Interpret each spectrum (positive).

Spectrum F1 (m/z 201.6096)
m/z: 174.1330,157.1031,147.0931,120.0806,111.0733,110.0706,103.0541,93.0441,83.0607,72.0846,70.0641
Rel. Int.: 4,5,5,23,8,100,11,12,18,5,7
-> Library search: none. Formula: undetermined. Observed at 161 s.

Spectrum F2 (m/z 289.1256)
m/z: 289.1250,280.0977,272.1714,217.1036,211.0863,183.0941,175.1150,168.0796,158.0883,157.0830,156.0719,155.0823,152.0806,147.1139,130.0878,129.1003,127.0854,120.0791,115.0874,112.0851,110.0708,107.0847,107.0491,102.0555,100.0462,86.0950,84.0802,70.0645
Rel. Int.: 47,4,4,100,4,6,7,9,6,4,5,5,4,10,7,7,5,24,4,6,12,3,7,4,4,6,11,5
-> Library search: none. Formula: undetermined. Low-mass fragments fit 86.0950 C5H12N+, 84.0802 C5H10N+, 70.0645 C4H8N+. Observed at 158 s.

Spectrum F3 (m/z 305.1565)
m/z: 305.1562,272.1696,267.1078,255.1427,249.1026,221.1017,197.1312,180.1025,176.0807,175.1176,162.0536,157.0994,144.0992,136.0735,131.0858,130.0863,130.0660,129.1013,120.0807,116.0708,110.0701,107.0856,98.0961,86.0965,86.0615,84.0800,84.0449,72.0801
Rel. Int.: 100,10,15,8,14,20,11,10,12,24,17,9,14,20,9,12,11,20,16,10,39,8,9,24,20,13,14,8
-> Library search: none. Formula: undetermined. Low-mass fragments fit 131.0858 C10H11+, 130.0863 C6H12NO2+, 120.0807 C8H10N+, 116.0708 C5H10NO2+, 107.0856 C8H11+, 98.0961 C6H12N+, 86.0965 C5H12N+, 84.0800 C5H10N+, 84.0449 C4H6NO+, 72.0801 C4H10N+. Observed at 158 s.

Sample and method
Species: Mus musculus
Acquired on: maXis
Preparation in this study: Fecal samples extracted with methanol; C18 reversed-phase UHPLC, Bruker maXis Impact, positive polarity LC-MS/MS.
Sample: material: feces; extract: methanol; method: C18 RP-UHPLC, positive mode, maXis Impact
Data set: SEED Mouse Fecal
Tags: mouse, fecal, SEED
MassIVE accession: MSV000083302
